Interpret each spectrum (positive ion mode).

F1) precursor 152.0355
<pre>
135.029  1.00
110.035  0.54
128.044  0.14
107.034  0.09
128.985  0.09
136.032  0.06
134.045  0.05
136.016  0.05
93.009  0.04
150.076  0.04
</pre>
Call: No formula scored well. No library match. Retention time: 21 s.

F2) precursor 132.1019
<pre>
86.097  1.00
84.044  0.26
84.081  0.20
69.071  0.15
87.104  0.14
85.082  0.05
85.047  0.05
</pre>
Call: Tentatively Leucine, CC(C)CC(N)C(=O)O or a related isomer (C6H13NO2, [M+H]+). Retention time: 22 s.
Peak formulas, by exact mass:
  84.044 = C4H6NO+
  84.081 = C5H10N+
  86.097 = C5H12N+
Structure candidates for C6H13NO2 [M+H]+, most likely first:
  Leucine, CC(C)CC(N)C(=O)O 0.62
  Isoleucine, CCC(C)C(N)C(=O)O 0.05
  other 0.33

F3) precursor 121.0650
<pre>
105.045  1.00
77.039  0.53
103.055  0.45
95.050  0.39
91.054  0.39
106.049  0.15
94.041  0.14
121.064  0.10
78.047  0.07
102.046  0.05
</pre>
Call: Ion formula C8H9O+; adduct and structure open. Retention time: 24 s.
Peak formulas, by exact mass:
  77.039 = C6H5+
  91.054 = C7H7+
  94.041 = C6H6O+•
  95.050 = C6H7O+
  103.055 = C8H7+
  121.064 = C8H9O+ precursor

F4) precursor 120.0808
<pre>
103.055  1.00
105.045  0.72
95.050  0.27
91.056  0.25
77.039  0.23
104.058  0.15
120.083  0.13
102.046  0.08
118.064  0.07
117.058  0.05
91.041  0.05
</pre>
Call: Ion formula C8H10N+; adduct and structure open. May be an in-source fragment. Retention time: 30 s.

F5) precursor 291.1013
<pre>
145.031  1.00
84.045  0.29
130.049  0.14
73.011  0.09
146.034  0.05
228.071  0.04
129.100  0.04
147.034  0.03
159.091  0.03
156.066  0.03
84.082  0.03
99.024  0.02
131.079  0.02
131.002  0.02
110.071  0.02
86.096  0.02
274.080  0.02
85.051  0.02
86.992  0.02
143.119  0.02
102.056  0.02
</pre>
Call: Tentatively CC=CSCC(NC(=O)CCC(N)C(=O)O)C(=O)O (C11H18N2O5S, [M+H]+). This scan alone may not settle the call. Retention time: 43 s.
Peak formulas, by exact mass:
  73.011 = C3H5S+
  84.045 = C4H6NO+
  130.049 = C5H8NO3+
  145.031 = C6H9O2S+
Structure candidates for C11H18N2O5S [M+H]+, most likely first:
  CC=CSCC(NC(=O)CCC(N)C(=O)O)C(=O)O 0.59
  other 0.41

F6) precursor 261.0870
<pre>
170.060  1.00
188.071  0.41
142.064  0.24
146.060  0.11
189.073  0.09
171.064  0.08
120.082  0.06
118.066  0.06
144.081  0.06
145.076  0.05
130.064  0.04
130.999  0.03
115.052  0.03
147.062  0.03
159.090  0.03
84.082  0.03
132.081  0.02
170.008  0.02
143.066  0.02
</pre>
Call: Tentatively O=C(O)C1Cc2c([nH]c3ccccc23)C(C(=O)O)N1 (C13H12N2O4, [M+H]+). Retention time: 98 s.
Peak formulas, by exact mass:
  118.066 = C8H8N+
  120.082 = C8H10N+
  130.064 = C9H8N+
  144.081 = C10H10N+
  145.076 = C9H9N2+
  146.060 = C9H8NO+
  170.060 = C11H8NO+
  188.071 = C11H10NO2+
Structure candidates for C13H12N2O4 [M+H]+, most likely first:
  O=C(O)C1Cc2c([nH]c3ccccc23)C(C(=O)O)N1 0.58
  other 0.42

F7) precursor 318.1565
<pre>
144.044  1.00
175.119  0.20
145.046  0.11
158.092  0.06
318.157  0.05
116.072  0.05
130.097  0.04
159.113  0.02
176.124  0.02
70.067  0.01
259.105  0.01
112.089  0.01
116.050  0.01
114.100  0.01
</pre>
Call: Tentatively N-(1H-indolyl-3-carbonyl)-arginine (2), N=C(N)NCCCC(NC(=O)c1c[nH]c2ccccc12)C(=O)O (C15H19N5O3, [M+H]+). Likely class: Carboxylic acids and derivatives. Retention time: 137 s.
Peak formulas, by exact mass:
  144.044 = C9H6NO+
  158.092 = C6H12N3O2+
  175.119 = C6H15N4O2+
  318.157 = C15H20N5O3+ precursor
Structure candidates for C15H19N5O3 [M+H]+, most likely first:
  N-(1H-indolyl-3-carbonyl)-arginine (2), N=C(N)NCCCC(NC(=O)c1c[nH]c2ccccc12)C(=O)O 0.55
  other 0.45

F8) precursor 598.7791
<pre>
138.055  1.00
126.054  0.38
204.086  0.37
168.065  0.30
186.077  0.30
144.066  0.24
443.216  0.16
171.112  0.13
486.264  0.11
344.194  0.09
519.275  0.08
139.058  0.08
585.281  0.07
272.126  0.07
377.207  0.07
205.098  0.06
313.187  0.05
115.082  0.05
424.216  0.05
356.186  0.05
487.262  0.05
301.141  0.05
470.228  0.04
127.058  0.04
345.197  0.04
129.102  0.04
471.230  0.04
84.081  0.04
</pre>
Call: Low-mass fragments fit 144.066 C6H10NO3+, 138.055 C7H8NO2+. No formula scored well. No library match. Retention time: 173 s.

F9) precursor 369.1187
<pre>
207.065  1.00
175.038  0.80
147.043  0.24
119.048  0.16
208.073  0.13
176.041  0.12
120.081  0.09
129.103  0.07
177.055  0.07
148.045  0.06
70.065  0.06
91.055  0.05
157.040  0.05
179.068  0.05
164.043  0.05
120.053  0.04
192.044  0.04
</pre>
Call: Likely formula C17H20O9 ([M+H]+, ion C17H21O9+). This scan alone may not settle the call. Retention time: 176 s.
Peak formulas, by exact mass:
  91.055 = C7H7+
  147.043 = C9H7O2+
  175.038 = C10H7O3+
  177.055 = C10H9O3+
  207.065 = C11H11O4+
  208.073 = C11H12O4+•
Structure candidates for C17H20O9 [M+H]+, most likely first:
  Methyl chlorogenate, COC(=O)C1(O)CC(O)C(O)C(OC(=O)C=Cc2ccc(O)c(O)c2)C1 0.30
  Methyl-4-O-caffeoylquinate, COC(=O)C1(O)CC(O)C(OC(=O)C=Cc2ccc(O)c(O)c2)C(O)C1 0.10
  3-O-caffeoyl-1-methylquinic acid, COC1(C(=O)O)CC(O)C(O)C(OC(=O)C=Cc2ccc(O)c(O)c2)C1 0.06
  COC1(C(=O)O)CC(O)C(OC(=O)C=Cc2ccc(O)c(O)c2)C(O)C1 0.03
  COC1(C(=O)O)CCC(OC(=O)C=Cc2ccc(O)c(O)c2)C(O)C1O 0.03
  other 0.48

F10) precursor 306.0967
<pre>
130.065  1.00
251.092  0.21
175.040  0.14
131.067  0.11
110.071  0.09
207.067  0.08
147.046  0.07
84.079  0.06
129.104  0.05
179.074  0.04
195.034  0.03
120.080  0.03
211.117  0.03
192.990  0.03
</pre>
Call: Precursor loses C6H8O6 to 130.065. Low-mass fragments fit 130.065 C9H8N+, 110.071 C5H8N3+. No formula scored well. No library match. Retention time: 184 s.

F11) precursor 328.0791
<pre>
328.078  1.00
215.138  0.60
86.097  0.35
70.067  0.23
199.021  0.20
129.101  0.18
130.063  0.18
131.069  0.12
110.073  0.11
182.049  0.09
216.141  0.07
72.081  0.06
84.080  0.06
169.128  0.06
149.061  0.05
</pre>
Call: Low-mass fragments fit 86.097 C5H12N+, 72.081 C4H10N+. No formula scored well. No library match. Retention time: 193 s.

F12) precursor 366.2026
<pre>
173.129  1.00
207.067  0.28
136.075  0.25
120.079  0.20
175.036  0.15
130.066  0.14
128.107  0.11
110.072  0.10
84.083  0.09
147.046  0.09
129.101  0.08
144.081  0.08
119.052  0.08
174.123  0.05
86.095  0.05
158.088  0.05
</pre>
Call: Likely formula C18H27N3O5 ([M+H]+, ion C18H28N3O5+). Retention time: 193 s.
Peak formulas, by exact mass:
  110.072 = C5H8N3+
  128.107 = C7H14NO+
  136.075 = C8H10NO+
  144.081 = C10H10N+
  173.129 = C8H17N2O2+
  174.123 = C7H16N3O2+
Structure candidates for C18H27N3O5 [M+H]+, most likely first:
  Ser-Leu-Phe, CC(C)CC(NC(=O)C(N)CO)C(=O)NC(Cc1ccccc1)C(=O)O 0.18
  Ser-Ile-Phe, CCC(C)C(NC(=O)C(N)CO)C(=O)NC(Cc1ccccc1)C(=O)O 0.08
  Thr-Val-Phe, CC(C)C(NC(=O)C(N)C(C)O)C(=O)NC(Cc1ccccc1)C(=O)O 0.06
  Tyr-Leu-Ala, CC(C)CC(NC(=O)C(N)Cc1ccc(O)cc1)C(=O)NC(C)C(=O)O 0.03
  other 0.65

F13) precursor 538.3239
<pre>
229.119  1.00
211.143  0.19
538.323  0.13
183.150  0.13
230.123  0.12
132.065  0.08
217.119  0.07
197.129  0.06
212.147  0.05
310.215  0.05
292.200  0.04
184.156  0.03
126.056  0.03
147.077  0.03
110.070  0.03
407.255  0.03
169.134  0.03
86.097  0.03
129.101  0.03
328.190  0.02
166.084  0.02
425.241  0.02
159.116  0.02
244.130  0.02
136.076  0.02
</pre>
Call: Likely formula C26H43N5O7 ([M+H]+, ion C26H44N5O7+). Retention time: 203 s.
Peak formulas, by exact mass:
  132.065 = C5H10NO3+
  183.150 = C10H19N2O+
  197.129 = C10H17N2O2+
  211.143 = C9H17N5O+•
  217.119 = C9H17N2O4+
  229.119 = C10H17N2O4+
  538.323 = C26H44N5O7+ precursor
Structure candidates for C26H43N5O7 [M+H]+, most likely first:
  CC(C)CC(N)C(=O)N1CCCC1C(=O)NC(C(=O)N1CCCC1C(=O)N1CC(O)CC1C(=O)O)C(C)C (in silico) 0.11
  other 0.89

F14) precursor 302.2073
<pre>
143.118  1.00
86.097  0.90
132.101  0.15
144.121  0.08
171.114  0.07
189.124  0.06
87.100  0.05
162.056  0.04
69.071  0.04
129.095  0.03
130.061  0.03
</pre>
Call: Tentatively Gly-Leu-Ile, CCC(C)C(NC(=O)C(CC(C)C)NC(=O)CN)C(=O)O or a related isomer (C14H27N3O4, [M+H]+). Retention time: 209 s.
Peak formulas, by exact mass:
  86.097 = C5H12N+
  132.101 = C6H14NO2+
  143.118 = C7H15N2O+
  162.056 = C9H8NO2+
  189.124 = C8H17N2O3+
Structure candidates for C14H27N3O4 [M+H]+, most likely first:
  Gly-Ile-Ile, CCC(C)C(NC(=O)C(NC(=O)CN)C(C)CC)C(=O)O 0.17
  Gly-Leu-Ile, CCC(C)C(NC(=O)C(CC(C)C)NC(=O)CN)C(=O)O 0.05
  Gly-Ile-Leu, CCC(C)C(NC(=O)CN)C(=O)NC(CC(C)C)C(=O)O 0.04
  other 0.74

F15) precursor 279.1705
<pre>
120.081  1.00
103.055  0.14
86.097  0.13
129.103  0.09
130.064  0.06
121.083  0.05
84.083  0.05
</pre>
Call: Tentatively 2-[[(2S)-2-amino-3-phenylpropanoyl]amino]hexanoic acid, CCCCC(NC(=O)C(N)Cc1ccccc1)C(=O)O or a related isomer (C15H22N2O3, [M+H]+). Likely class: Carboxylic acids and derivatives. Retention time: 211 s.
Peak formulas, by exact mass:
  86.097 = C5H12N+
  103.055 = C8H7+
  120.081 = C8H10N+
  129.103 = C6H13N2O+

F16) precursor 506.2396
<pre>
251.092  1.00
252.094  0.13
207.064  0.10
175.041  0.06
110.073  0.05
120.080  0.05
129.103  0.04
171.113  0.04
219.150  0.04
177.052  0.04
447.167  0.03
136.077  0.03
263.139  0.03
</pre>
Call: Tentative composition C26H36NO9+. Retention time: 221 s.
Peak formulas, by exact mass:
  120.080 = C8H10N+
  251.092 = C13H15O5+

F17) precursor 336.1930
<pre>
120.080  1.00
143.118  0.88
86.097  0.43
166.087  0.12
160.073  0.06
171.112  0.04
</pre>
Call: Tentatively Gly-Leu-Phe, CC(C)CC(NC(=O)CN)C(=O)NC(Cc1ccccc1)C(=O)O or a related isomer (C17H25N3O4, [M+H]+). Retention time: 230 s.
Peak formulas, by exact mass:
  86.097 = C5H12N+
  120.080 = C8H10N+
  143.118 = C7H15N2O+
  166.087 = C9H12NO2+
  171.112 = C8H15N2O2+
Structure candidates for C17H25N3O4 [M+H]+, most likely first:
  Gly-Ile-Phe, CCC(C)C(NC(=O)CN)C(=O)NC(Cc1ccccc1)C(=O)O 0.22
  Gly-Leu-Phe, CC(C)CC(NC(=O)CN)C(=O)NC(Cc1ccccc1)C(=O)O 0.19
  other 0.59

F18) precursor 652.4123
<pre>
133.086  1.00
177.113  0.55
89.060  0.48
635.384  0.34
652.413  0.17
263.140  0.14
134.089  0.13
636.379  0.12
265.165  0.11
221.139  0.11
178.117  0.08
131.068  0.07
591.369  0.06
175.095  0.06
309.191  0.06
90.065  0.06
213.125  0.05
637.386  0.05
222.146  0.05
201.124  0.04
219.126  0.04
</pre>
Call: Likely HO-PEG14-OH, OCCOCCOCCOCCOCCOCCOCCOCCOCCOCCOCCOCCOCCOCCO (C28H58O15, [M+NH4]+). Retention time: 238 s.
Peak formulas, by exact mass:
  89.060 = C4H9O2+ (piece *CCOCCO)
  133.086 = C6H13O3+ (piece *CCOCCOCCO)
  177.113 = C8H17O4+ (piece *CCOCCOCCOCCO)
  221.139 = C10H21O5+ (piece *CCOCCOCCOCCOCCO)
  265.165 = C12H25O6+ (piece *CCOCCOCCOCCOCCOCCO)
  309.191 = C14H29O7+ (piece *CCOCCOCCOCCOCCOCCOCCO)
  635.384 = C28H59O15+
  636.379 = C27H58NO15+
  652.413 = C28H62NO15+ precursor
Structure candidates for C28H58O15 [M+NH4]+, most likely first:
  HO-PEG14-OH, OCCOCCOCCOCCOCCOCCOCCOCCOCCOCCOCCOCCOCCOCCO 0.86
  other 0.14

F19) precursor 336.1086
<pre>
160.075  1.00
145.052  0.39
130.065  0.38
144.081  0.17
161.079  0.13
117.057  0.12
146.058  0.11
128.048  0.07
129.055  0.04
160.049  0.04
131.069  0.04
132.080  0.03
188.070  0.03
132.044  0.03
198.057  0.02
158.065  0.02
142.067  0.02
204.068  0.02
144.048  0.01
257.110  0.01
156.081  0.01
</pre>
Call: Tentatively COn1cc(CC2(O)C(=O)OC3C(O)COC32O)c2ccccc21 or a related isomer (C16H17NO7, [M+H]+). Retention time: 256 s.
Peak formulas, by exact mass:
  117.057 = C8H7N+•
  129.055 = C6H9O3+
  130.065 = C9H8N+
  144.081 = C10H10N+
  145.052 = C9H7NO+•
  160.075 = C10H10NO+
Structure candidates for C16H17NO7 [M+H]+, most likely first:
  COn1cc(CC2(O)C(=O)OC3C(O)COC32O)c2ccccc21 0.52
  other 0.48

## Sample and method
Source given for the study: food fermentation metagenome
Instrument: maXis
Preparation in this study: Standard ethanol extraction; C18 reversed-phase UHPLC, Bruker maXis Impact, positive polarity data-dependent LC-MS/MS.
Material: Sauerkraut_canned_low_sodium
Extract: ethanol
Method: maXis Impact, C18 RP-UHPLC, positive mode LC-MS/MS
Food description: sauerkraut with pickled persian cucumbers, kraut
Dose: 10 uL injection
Title: GFOP - Food - Plate4 fermented
